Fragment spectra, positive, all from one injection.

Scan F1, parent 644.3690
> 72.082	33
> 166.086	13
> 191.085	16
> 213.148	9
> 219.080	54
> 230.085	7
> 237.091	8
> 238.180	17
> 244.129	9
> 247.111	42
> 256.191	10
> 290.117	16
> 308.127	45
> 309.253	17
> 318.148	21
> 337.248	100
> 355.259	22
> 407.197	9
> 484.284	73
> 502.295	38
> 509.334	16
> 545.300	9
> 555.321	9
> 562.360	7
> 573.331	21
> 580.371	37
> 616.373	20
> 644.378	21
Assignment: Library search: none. No formula scored well. By mass alone: 72.082 C4H10N+. Elutes at 37.9 min.

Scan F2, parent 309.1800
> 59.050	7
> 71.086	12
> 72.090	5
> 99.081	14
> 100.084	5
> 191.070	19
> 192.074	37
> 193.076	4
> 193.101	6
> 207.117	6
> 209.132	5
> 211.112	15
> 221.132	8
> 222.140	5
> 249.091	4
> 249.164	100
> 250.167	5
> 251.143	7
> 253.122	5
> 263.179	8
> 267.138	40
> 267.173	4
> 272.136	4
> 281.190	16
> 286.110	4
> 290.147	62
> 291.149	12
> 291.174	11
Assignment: Probably not a sample metabolite as such: calcium adduct ion, CaC16H31NS+. (p = 0.55). Elutes at 38.7 min.

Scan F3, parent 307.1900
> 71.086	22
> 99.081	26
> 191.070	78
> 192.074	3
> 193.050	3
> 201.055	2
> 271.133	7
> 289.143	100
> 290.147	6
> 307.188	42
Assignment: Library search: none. No formula scored well. By mass alone: 99.081 C6H11O+, 71.086 C5H11+. Elutes at 38.2 min.

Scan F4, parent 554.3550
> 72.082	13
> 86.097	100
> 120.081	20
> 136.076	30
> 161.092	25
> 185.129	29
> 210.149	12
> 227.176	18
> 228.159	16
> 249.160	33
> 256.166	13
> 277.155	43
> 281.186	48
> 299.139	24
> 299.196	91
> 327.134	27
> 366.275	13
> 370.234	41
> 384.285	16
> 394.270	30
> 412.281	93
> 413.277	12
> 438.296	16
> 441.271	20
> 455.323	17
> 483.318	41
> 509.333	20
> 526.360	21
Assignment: Ion C27H48N5O7+, likely [M+H]+ of C27H47N5O7; structure open. (p = 0.71). Elutes at 38.4 min.
Ranked candidates for C27H47N5O7 [M+H]+: CCCC1CC(=O)NCC(=O)NC(C(C)C)C(=O)NC(CC(C)C)C(=O)NC(C)C(=O)NC(C(C)C)C(=O)O1 0.11; CCCCCC1CC(=O)NCC(=O)NC(C(C)C)C(=O)NC(CC(C)C)C(=O)NC(C)C(=O)NC(C)C(=O)O1 (in silico) 0.04; other 0.85
Fragment ions: 72.082 = C4H10N+; 86.097 = C5H12N+; 120.081 = C8H10N+; 136.076 = C8H10NO+; 161.092 = C6H13N2O3+; 185.129 = C9H17N2O2+; 210.149 = C12H20NO2+; 227.176 = C12H23N2O2+; 228.159 = C12H22NO3+; 249.160 = C14H21N2O2+; 256.166 = C12H22N3O3+; 277.155 = C15H21N2O3+; 281.186 = C15H25N2O3+; 299.139 = C17H19N2O3+; 299.196 = C15H27N2O4+; 366.275 = C20H36N3O3+; 370.234 = C18H32N3O5+; 384.285 = C20H38N3O4+; 394.270 = C21H36N3O4+; 412.281 = C21H38N3O5+; 413.277 = C20H37N4O5+; 438.296 = C23H40N3O5+; 441.271 = C21H37N4O6+; 455.323 = C23H43N4O5+ loss of C4H5NO2; 483.318 = C24H43N4O6+ loss of C3H5NO; 509.333 = C26H45N4O6+ loss of CH3NO; 526.360 = C26H48N5O6+ loss of CO

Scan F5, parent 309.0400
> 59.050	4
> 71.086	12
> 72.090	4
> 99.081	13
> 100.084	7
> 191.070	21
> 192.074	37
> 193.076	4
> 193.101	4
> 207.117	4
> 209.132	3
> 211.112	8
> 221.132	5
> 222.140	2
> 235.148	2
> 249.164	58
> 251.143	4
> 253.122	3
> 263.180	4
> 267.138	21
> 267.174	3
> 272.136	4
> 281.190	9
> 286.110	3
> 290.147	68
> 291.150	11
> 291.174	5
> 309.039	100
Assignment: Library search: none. No formula scored well. By mass alone: 99.081 C6H11O+, 71.086 C5H11+, 59.050 C3H7O+. Elutes at 38.6 min.

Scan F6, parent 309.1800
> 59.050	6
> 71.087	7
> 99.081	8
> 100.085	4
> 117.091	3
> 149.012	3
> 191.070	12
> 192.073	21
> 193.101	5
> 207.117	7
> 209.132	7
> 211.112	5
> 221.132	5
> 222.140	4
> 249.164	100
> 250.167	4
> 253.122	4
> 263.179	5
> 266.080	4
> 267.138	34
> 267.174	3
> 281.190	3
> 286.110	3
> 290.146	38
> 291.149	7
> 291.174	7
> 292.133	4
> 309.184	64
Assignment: Probably not a sample metabolite as such: calcium adduct ion, CaC16H31NS+. (p = 0.55). Elutes at 38.1 min.

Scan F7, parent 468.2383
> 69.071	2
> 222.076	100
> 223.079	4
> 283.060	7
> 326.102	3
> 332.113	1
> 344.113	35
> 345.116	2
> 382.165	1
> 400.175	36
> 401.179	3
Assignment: Ion formula probably C27H34NO6+. (p = 0.51). Elutes at 39.3 min.
Fragment ions: 222.076 = C11H12NO4+; 283.060 = C16H11O5+; 344.113 = C18H18NO6+; 400.175 = C22H26NO6+ loss of C5H8

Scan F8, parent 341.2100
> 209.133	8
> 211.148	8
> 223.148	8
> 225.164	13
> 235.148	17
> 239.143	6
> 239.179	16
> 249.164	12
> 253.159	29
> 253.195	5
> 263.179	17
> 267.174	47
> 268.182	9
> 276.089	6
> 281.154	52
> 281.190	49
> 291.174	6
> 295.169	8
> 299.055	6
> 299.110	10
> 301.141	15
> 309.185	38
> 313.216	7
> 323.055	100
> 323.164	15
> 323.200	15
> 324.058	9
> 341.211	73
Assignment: Composition C22H29O3+; not identified further. (p = 1.00). Elutes at 39.2 min.
Fragment ions: 209.133 = C16H17+; 211.148 = C16H19+; 223.148 = C17H19+; 225.164 = C17H21+; 235.148 = C18H19+; 239.143 = C17H19O+; 239.179 = C18H23+; 249.164 = C19H21+ loss of C3H8O3; 253.159 = C18H21O+ loss of C4H8O2; 253.195 = C19H25+ loss of C3H4O3; 263.179 = C20H23+ loss of C2H6O3; 267.174 = C19H23O+ loss of C3H6O2; 281.154 = C19H21O2+ loss of C3H8O; 281.190 = C20H25O+ loss of C2H4O2; 291.174 = C21H23O+ loss of CH6O2; 295.169 = C20H23O2+ loss of C2H6O; 309.185 = C21H25O2+ loss of CH4O; 313.216 = C21H29O2+ loss of CO; 341.211 = precursor

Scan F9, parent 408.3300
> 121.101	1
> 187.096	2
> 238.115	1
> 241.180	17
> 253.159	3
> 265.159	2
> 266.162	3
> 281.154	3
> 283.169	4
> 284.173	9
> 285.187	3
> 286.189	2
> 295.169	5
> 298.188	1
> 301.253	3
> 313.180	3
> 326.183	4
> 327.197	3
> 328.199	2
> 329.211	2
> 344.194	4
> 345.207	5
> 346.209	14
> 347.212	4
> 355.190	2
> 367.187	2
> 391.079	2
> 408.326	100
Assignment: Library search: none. No formula scored well. By mass alone: 121.101 C9H13+. Elutes at 39.2 min.

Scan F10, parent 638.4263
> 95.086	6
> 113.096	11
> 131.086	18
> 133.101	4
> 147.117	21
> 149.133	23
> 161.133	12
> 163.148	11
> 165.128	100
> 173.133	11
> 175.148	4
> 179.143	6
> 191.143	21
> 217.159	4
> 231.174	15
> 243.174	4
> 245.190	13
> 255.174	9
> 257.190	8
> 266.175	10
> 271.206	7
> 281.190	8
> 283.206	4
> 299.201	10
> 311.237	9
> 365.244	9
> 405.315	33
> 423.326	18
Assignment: Ion formula probably C35H60NO9+. (p = 0.65). Elutes at 38.3 min.
Fragment ions: 95.086 = C7H11+; 113.096 = C7H13O+; 131.086 = C10H11+; 147.117 = C11H15+; 149.133 = C11H17+; 161.133 = C12H17+; 163.148 = C12H19+; 165.128 = C11H17O+; 173.133 = C13H17+; 175.148 = C13H19+; 179.143 = C12H19O+; 191.143 = C13H19O+; 217.159 = C15H21O+; 231.174 = C16H23O+; 245.190 = C17H25O+; 255.174 = C18H23O+; 257.190 = C18H25O+; 266.175 = C15H24NO3+; 271.206 = C19H27O+; 281.190 = C20H25O+; 299.201 = C20H27O2+; 311.237 = C22H31O+

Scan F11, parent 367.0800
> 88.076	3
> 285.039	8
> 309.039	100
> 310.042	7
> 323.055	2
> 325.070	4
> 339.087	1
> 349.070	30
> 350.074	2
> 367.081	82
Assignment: Ion C20H15O7+, likely [M+H]+ of C20H14O7; structure open. (p = 0.80). Elutes at 38.4 min.
Ranked candidates for C20H14O7 [M+H]+: CC12CC=CC(O1)c1c(cc3c(c1O)C(=O)c1c(O)cc(O)cc1C3=O)O2 0.20; other 0.80
Fragment ions: 285.039 = C15H9O6+ loss of C5H6O; 309.039 = C17H9O6+ loss of C3H6O; 349.070 = C20H13O6+ loss of H2O; 367.081 = precursor

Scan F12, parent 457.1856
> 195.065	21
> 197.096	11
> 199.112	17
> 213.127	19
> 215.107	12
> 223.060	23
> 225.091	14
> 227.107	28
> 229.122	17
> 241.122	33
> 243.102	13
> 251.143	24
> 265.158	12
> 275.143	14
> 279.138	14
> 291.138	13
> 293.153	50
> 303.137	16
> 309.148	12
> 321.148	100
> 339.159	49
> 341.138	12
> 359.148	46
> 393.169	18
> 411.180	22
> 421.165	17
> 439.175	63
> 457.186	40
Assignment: Probably not a sample metabolite as such: calcium adduct ion, CaC16H35NO11+. (p = 0.63). Elutes at 37.9 min.

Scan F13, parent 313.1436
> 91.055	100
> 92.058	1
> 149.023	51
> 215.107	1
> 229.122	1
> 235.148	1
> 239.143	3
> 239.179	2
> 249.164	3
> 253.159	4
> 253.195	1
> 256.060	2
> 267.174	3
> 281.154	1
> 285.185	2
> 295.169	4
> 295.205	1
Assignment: [M+H]+ of C19H20O4; probably Benzyl butyl phthalate, CCCCOC(=O)c1ccccc1C(=O)OCc1ccccc1 or a near isomer. Likely class: Benzene and substituted derivatives. (p = 0.86). Elutes at 38.9 min.
Ranked candidates for C19H20O4 [M+H]+: Benzyl butyl phthalate, CCCCOC(=O)c1ccccc1C(=O)OCc1ccccc1 0.43; other 0.57
Fragment ions: 91.055 = C7H7+; 149.023 = C8H5O3+

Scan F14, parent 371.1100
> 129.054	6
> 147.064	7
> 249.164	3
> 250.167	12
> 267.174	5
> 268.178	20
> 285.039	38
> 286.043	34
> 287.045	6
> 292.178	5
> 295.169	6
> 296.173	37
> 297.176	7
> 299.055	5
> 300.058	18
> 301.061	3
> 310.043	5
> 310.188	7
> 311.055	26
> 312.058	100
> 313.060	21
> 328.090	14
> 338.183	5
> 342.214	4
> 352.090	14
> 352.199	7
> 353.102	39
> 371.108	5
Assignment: Ion formula probably C18H20NaO7+. Elutes at 38.5 min.

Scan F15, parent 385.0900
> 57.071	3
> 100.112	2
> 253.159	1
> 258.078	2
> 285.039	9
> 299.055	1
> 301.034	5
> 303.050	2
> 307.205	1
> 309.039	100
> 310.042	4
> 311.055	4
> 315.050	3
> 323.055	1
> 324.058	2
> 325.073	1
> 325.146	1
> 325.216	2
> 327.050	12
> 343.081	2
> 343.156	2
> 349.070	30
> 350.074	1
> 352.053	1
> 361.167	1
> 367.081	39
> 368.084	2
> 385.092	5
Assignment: Ion formula probably C18H18NaO8+. (p = 0.51). Elutes at 38.4 min.
Fragment ions: 285.039 = C15H9O6+; 367.081 = C18H16NaO7+ loss of H2O; 385.092 = precursor

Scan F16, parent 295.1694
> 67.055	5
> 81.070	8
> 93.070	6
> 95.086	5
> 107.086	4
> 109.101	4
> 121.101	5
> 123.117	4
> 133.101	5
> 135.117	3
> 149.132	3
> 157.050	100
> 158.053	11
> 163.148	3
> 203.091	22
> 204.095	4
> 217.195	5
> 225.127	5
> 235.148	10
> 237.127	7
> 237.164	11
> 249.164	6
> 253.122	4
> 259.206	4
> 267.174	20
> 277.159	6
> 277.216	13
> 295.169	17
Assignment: Composition C20H23O2+; not identified further. Some main peaks are unassigned, so the spectrum may be mixed. Elutes at 39.3 min.

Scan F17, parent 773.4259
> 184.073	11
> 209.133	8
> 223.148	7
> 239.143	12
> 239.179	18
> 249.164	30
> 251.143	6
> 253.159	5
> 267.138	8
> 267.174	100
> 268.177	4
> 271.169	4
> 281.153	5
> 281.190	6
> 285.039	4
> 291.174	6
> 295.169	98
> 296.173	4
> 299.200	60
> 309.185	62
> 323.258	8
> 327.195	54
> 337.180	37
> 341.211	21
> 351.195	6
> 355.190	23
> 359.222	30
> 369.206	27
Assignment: Ion formula probably C46H61O10+. This ion alone may not settle the call. (p = 0.69). Elutes at 38.2 min.
Fragment ions: 184.073 = C9H12O4+•; 209.133 = C16H17+; 223.148 = C17H19+; 239.143 = C17H19O+; 239.179 = C18H23+; 249.164 = C19H21+; 251.143 = C18H19O+; 253.159 = C18H21O+; 267.138 = C18H19O2+; 267.174 = C19H23O+; 271.169 = C18H23O2+; 281.153 = C19H21O2+; 281.190 = C20H25O+; 285.039 = C15H9O6+; 291.174 = C21H23O+; 295.169 = C20H23O2+; 299.200 = C20H27O2+; 309.185 = C21H25O2+; 323.258 = C20H35O3+; 327.195 = C21H27O3+; 337.180 = C22H25O3+; 341.211 = C22H29O3+; 351.195 = C23H27O3+; 355.190 = C22H27O4+; 359.222 = C22H31O4+; 369.206 = C23H29O4+

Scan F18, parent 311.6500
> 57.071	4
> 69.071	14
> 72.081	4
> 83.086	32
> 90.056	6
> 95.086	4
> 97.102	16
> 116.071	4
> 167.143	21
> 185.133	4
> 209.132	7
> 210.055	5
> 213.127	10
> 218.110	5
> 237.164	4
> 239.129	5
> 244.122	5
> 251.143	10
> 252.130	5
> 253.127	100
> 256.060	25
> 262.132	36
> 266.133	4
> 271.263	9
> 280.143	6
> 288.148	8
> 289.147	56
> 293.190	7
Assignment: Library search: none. No formula scored well. By mass alone: 97.102 C7H13+, 90.056 C3H8NO2+, 83.086 C6H11+, 69.071 C5H9+. Elutes at 39.2 min.

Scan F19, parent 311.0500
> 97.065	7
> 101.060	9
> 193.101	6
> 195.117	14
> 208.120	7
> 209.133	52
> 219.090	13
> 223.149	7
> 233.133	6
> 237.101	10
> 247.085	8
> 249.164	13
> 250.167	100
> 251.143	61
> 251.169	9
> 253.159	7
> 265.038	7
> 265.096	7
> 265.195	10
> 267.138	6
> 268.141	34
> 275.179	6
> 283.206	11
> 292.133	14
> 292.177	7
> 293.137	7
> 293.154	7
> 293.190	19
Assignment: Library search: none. No formula scored well. By mass alone: 101.060 C5H9O2+, 97.065 C6H9O+. Elutes at 38.3 min.

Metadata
Source: Aspergillus nidulans
MS platform: Q Exactive
Preparation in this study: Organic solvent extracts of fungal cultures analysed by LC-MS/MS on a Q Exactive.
Sample: strain: FGSC A4; extract: organic solvent extract; genotype: wild type
Project: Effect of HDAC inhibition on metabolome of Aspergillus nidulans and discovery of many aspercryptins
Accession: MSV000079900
